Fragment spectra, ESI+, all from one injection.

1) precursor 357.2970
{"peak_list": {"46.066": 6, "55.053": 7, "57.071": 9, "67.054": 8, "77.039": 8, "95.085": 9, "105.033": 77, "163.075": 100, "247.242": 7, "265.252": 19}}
Composition C21H41O4+; not identified further. RT 10.3 min.

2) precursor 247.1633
{"peak_list": {"69.071": [5, "C5H9+"], "124.087": [100, "C6H10N3+"], "125.090": 11, "148.087": [11, "C8H10N3+"], "162.909": 5, "165.116": 5, "206.136": 4}}
Tentative composition C12H19N6+. Confidence 0.74. RT 10.4 min.

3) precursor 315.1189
{"peak_list": {"77.038": [11, "C6H5+"], "91.054": 3, "95.048": 2, "105.033": [52, "C7H5O+"], "106.037": 7, "149.059": [100, "C9H9O2+"], "150.062": 8, "151.064": 2}}
[M+H]+ of C18H18O5; probably Diethylene glycol dibenzoate, O=C(OCCOCCOC(=O)c1ccccc1)c1ccccc1 or a near isomer. Confidence 0.88. RT 10.5 min.
Chance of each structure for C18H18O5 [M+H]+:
- Diethylene glycol dibenzoate, O=C(OCCOCCOC(=O)c1ccccc1)c1ccccc1 49%
- other 51%

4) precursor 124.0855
{"peak_list": {"42.034": [59, "C2H4N+"], "57.935": 10, "74.938": 5, "83.059": 8, "83.938": 5, "122.097": 11, "124.087": [100, "C6H10N3+ precursor"]}}
C6H10N3+; most likely C6H9N3 as [M+H]+. No structure assigned. This scan alone may not settle the call. Confidence 0.90. RT 10.7 min.
Chance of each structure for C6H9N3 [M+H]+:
- 2,4,6-trimethyl-1,3,5-triazine, Cc1nc(C)nc(C)n1 17%
- 3,3'-Iminobispropanenitrile, N#CCCNCCC#N 3%
- other 80%

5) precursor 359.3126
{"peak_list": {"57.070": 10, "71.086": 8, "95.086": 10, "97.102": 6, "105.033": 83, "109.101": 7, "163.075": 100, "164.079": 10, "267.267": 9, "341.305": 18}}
Composition C21H43O4+; not identified further. RT 10.8 min.

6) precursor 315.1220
{"peak_list": {"57.070": 2, "77.039": [10, "C6H5+"], "91.055": [5, "C7H7+"], "95.050": 2, "105.033": [52, "C7H5O+"], "106.036": 5, "149.060": [100, "C9H9O2+"], "150.063": 9, "203.070": 3, "271.263": 2}}
[M+H]+ of C18H18O5; probably Diethylene glycol dibenzoate, O=C(OCCOCCOC(=O)c1ccccc1)c1ccccc1 or a near isomer. Confidence 0.87. RT 10.8 min.
Chance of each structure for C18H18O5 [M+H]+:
- Diethylene glycol dibenzoate, O=C(OCCOCCOC(=O)c1ccccc1)c1ccccc1 49%
- other 51%

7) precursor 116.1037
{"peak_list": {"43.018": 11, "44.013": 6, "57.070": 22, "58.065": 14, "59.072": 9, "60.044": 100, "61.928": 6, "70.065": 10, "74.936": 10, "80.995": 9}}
Unassigned. RT 11.0 min.

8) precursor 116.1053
{"peak_list": {"57.070": [15, "C4H9+"], "57.935": 8, "58.065": [13, "C3H8N+"], "60.044": [100, "C2H6NO+"], "61.928": 7, "70.065": [6, "C4H8N+"], "72.081": [9, "C4H10N+"], "74.937": 10, "80.996": 14, "90.001": 9}}
Tentative composition C6H14NO+. Confidence 0.79. RT 11.1 min.
Chance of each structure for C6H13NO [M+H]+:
- N-(2-Methylpropyl)acetamide, CC(=O)NCC(C)C 11%
- other 89%

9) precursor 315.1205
{"peak_list": {"57.070": 4, "77.038": [9, "C6H5+"], "91.055": [8, "C7H7+"], "95.050": 2, "105.034": [69, "C7H5O+"], "106.035": 4, "149.059": [100, "C9H9O2+"], "150.063": 12, "312.326": 19, "313.326": 7}}
[M+H]+ of C18H18O5; probably Diethylene glycol dibenzoate, O=C(OCCOCCOC(=O)c1ccccc1)c1ccccc1 or a near isomer. Confidence 0.86. RT 11.2 min.
Chance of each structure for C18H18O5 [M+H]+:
- Diethylene glycol dibenzoate, O=C(OCCOCCOC(=O)c1ccccc1)c1ccccc1 48%
- other 52%

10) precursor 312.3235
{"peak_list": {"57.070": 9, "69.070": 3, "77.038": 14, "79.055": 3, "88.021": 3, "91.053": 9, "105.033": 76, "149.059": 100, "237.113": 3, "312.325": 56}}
Tentative composition C20H42NO+. This spectrum alone may not be enough to confirm it. RT 11.2 min.

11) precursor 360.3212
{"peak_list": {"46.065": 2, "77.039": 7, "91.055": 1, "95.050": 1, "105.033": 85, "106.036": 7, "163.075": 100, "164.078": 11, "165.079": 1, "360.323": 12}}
Composition C22H43NNaO+; not identified further. This ion alone may not settle the call. Some main peaks are unassigned, so the spectrum may be mixed. RT 11.2 min.

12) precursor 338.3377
{"peak_list": {"55.054": [16, "C4H7+"], "57.070": [18, "C4H9+"], "69.070": [19, "C5H9+"], "83.085": [22, "C6H11+"], "95.086": [15, "C7H11+"], "97.101": [18, "C7H13+"], "100.075": [13, "C5H10NO+"], "303.303": [18, "C22H39+"], "321.314": [30, "C22H41O+"], "338.341": [100, "C22H44NO+ precursor"]}}
C22H44NO+; most likely C22H43NO as [M+H]+. No structure assigned. Likely class: Fatty Acyls. Confidence 0.93. RT 11.2 min.

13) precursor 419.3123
{"peak_list": {"57.070": [25, "C4H9+"], "71.085": [65, "C5H11+"], "85.101": [39, "C6H13+"], "127.148": [34, "C9H19+"], "128.151": 4, "149.023": [100, "C8H5O3+"], "150.026": 6, "167.033": [10, "C8H7O4+"], "171.137": [6, "C10H19O2+"], "293.173": [4, "C17H25O4+"]}}
[M+H]+ of C26H42O4; probably Diisononyl phthalate, CC(C)CCCCCCOC(=O)c1ccccc1C(=O)OCCCCCCC(C)C or a near isomer. Likely class: Benzene and substituted derivatives. Confidence 0.75. RT 11.4 min.
Chance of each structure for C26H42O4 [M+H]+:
- Diisononyl phthalate, CC(C)CCCCCCOC(=O)c1ccccc1C(=O)OCCCCCCC(C)C 75%
- Bis(3,5,5-trimethylhexyl) phthalate, CC(CCOC(=O)c1ccccc1C(=O)OCCC(C)CC(C)(C)C)CC(C)(C)C 8%
- other 17%

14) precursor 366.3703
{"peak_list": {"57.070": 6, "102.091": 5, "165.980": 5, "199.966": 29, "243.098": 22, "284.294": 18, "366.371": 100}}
Tentative composition C24H48NO+. RT 11.5 min.

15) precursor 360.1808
{"peak_list": {"46.065": 6, "77.038": [9, "C6H5+"], "78.041": 1, "81.069": 1, "95.049": 2, "105.033": [77, "C7H5O+"], "106.037": 7, "163.075": [100, "C10H11O2+"], "164.078": 10}}
[M+NH4]+ of C20H22O5; probably Di(propylene glycol) dibenzoate, CC(COCC(C)OC(=O)c1ccccc1)OC(=O)c1ccccc1 or a near isomer. Confidence 0.83. RT 11.7 min.
Chance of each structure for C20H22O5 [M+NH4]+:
- Di(propylene glycol) dibenzoate, CC(COCC(C)OC(=O)c1ccccc1)OC(=O)c1ccccc1 36%
- 2-(2-benzoyloxypropoxy)propyl benzoate, CC(COC(=O)c1ccccc1)OCC(C)OC(=O)c1ccccc1 14%
- 2-(1-benzoyloxypropan-2-yloxy)propyl benzoate, CC(COC(=O)c1ccccc1)OC(C)COC(=O)c1ccccc1 6%
- 3-(3-benzoyloxypropoxy)propyl benzoate, O=C(OCCCOCCCOC(=O)c1ccccc1)c1ccccc1 4%
- other 40%

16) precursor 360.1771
{"peak_list": {"46.065": 7, "77.038": 2, "105.033": [46, "C7H5O+"], "106.036": 4, "163.075": [100, "C10H11O2+"], "164.079": 11, "165.080": 1}}
[M+NH4]+ of C20H22O5; probably Di(propylene glycol) dibenzoate, CC(COCC(C)OC(=O)c1ccccc1)OC(=O)c1ccccc1 or a near isomer. Confidence 0.83. RT 11.7 min.
Chance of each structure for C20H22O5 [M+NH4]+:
- Di(propylene glycol) dibenzoate, CC(COCC(C)OC(=O)c1ccccc1)OC(=O)c1ccccc1 36%
- 2-(2-benzoyloxypropoxy)propyl benzoate, CC(COC(=O)c1ccccc1)OCC(C)OC(=O)c1ccccc1 14%
- 2-(1-benzoyloxypropan-2-yloxy)propyl benzoate, CC(COC(=O)c1ccccc1)OC(C)COC(=O)c1ccccc1 6%
- 3-(3-benzoyloxypropoxy)propyl benzoate, O=C(OCCCOCCCOC(=O)c1ccccc1)c1ccccc1 4%
- other 40%

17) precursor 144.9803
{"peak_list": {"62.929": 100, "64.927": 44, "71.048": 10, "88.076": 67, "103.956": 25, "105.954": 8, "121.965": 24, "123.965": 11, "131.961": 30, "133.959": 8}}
Likely inorganic or metal-containing ion. Confidence 0.80. RT 11.8 min.

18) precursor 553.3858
{"peak_list": {"149.061": 1, "263.197": [2, "C15H28NaO2+"], "313.181": [25, "C15H30NaO3S+"], "314.184": 5, "315.174": 1, "337.107": 1, "551.355": 1, "551.631": 2, "553.389": [100, "C30H58NaO5S+ precursor"]}}
C30H58NaO5S+; most likely C30H58O5S as [M+Na]+. No structure assigned. Confidence 0.70. RT 11.8 min.
Chance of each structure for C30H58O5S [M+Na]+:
- Didodecyl 3,3'-sulphinylbispropionate, CCCCCCCCCCCCOC(=O)CC[S+]([O-])CCC(=O)OCCCCCCCCCCCC 37%
- other 63%

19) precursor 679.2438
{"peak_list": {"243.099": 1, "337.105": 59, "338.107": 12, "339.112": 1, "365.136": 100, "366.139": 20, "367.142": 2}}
Candidate ion formulas, none certain: C28H44N2O15P+ (100% of fragment height); C33H40N2NaO12+ (100% of fragment height). RT 11.9 min.

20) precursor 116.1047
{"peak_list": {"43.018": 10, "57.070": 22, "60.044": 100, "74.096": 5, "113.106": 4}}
No annotation. RT 12.0 min.

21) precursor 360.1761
{"peak_list": {"46.065": 8, "77.039": [7, "C6H5+"], "105.033": [93, "C7H5O+"], "106.037": 6, "116.052": 2, "149.059": 2, "163.075": [100, "C10H11O2+"], "164.078": 13, "165.081": 1, "357.147": 1}}
[M+NH4]+ of C20H22O5; probably Di(propylene glycol) dibenzoate, CC(COCC(C)OC(=O)c1ccccc1)OC(=O)c1ccccc1 or a near isomer. Likely class: Benzene and substituted derivatives. Confidence 0.82. RT 12.1 min.
Chance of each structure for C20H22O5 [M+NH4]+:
- Di(propylene glycol) dibenzoate, CC(COCC(C)OC(=O)c1ccccc1)OC(=O)c1ccccc1 36%
- 2-(2-benzoyloxypropoxy)propyl benzoate, CC(COC(=O)c1ccccc1)OCC(C)OC(=O)c1ccccc1 14%
- 2-(1-benzoyloxypropan-2-yloxy)propyl benzoate, CC(COC(=O)c1ccccc1)OC(C)COC(=O)c1ccccc1 6%
- 3-(3-benzoyloxypropoxy)propyl benzoate, O=C(OCCCOCCCOC(=O)c1ccccc1)c1ccccc1 4%
- other 40%

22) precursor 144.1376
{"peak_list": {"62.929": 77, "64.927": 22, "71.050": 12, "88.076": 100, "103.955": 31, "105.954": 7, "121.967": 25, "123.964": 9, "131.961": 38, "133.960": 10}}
C8H18NO+; most likely C8H17NO as [M+H]+. No structure assigned. Some main peaks are unassigned, so the spectrum may be mixed. RT 12.2 min.

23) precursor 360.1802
{"peak_list": {"46.065": 12, "77.039": [10, "C6H5+"], "105.033": [82, "C7H5O+"], "106.037": 7, "149.059": 1, "163.075": [100, "C10H11O2+"], "164.079": 11}}
[M+NH4]+ of C20H22O5; probably Di(propylene glycol) dibenzoate, CC(COCC(C)OC(=O)c1ccccc1)OC(=O)c1ccccc1 or a near isomer. Likely class: Benzene and substituted derivatives. Confidence 0.82. RT 12.3 min.
Chance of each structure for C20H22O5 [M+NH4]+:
- Di(propylene glycol) dibenzoate, CC(COCC(C)OC(=O)c1ccccc1)OC(=O)c1ccccc1 36%
- 2-(2-benzoyloxypropoxy)propyl benzoate, CC(COC(=O)c1ccccc1)OCC(C)OC(=O)c1ccccc1 14%
- 2-(1-benzoyloxypropan-2-yloxy)propyl benzoate, CC(COC(=O)c1ccccc1)OC(C)COC(=O)c1ccccc1 6%
- 3-(3-benzoyloxypropoxy)propyl benzoate, O=C(OCCCOCCCOC(=O)c1ccccc1)c1ccccc1 4%
- other 40%

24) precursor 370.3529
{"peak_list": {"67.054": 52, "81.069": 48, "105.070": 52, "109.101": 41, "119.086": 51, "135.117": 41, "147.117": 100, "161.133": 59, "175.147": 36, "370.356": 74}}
Composition C27H45+; not identified further. The selected precursor is its M+1 isotope peak. Confidence 0.98. RT 12.3 min.

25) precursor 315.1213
{"peak_list": {"77.039": [9, "C6H5+"], "87.044": 3, "91.055": [7, "C7H7+"], "105.033": [57, "C7H5O+"], "106.037": 4, "135.003": 4, "149.060": [100, "C9H9O2+"], "150.063": 10}}
[M+H]+ of C18H18O5; probably Diethylene glycol dibenzoate, O=C(OCCOCCOC(=O)c1ccccc1)c1ccccc1 or a near isomer. Confidence 0.88. RT 12.4 min.
Chance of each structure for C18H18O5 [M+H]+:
- Diethylene glycol dibenzoate, O=C(OCCOCCOC(=O)c1ccccc1)c1ccccc1 42%
- other 58%

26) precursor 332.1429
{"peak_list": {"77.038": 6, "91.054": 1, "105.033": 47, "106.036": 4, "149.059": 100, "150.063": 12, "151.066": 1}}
Candidate ion formulas, none certain: C13H22N3O7+ (89% of fragment height). If right, neutral C13H21N3O7, [M+H]+. If C13H22N3O7+: fragment formulas: 149.059 C9H9O2+, 105.033 C7H5O+, 77.038 C6H5+. RT 12.5 min.

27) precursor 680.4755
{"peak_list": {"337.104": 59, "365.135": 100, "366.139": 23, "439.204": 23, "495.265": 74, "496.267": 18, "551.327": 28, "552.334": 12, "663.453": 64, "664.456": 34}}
Tentative composition C42H67NO4P+. RT 12.8 min.

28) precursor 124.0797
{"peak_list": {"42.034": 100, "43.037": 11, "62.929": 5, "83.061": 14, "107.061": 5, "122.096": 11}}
Unknown. RT 13.0 min.

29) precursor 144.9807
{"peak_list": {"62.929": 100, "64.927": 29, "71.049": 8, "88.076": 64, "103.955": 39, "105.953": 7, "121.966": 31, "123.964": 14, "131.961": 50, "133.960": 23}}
Likely inorganic or metal-containing ion. Confidence 0.80. RT 13.9 min.

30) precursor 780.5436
{"peak_list": {"86.096": [8, "C5H12N+"], "125.000": 3, "146.981": [24, "C2H5NaO4P+"], "184.073": 100, "185.076": 4, "575.501": 3, "597.482": 4, "598.489": 1, "721.478": 2, "780.550": [21, "C42H80NNaO8P+ precursor"]}}
Tentative composition C42H80NNaO8P+. Confidence 0.62. RT 14.1 min.

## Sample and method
Organism: Mus musculus
Acquired on: impact II
Preparation in this study: 10 mg tissue extracted with acetonitrile:methanol:water 2:2:1, dried, resuspended in acetonitrile-water 1:1; RP C18 UHPLC (BEH C18) on Bruker Impact II QTOF, positive mode.
Method: reversed-phase C18, positive mode, Impact II QTOF
Title: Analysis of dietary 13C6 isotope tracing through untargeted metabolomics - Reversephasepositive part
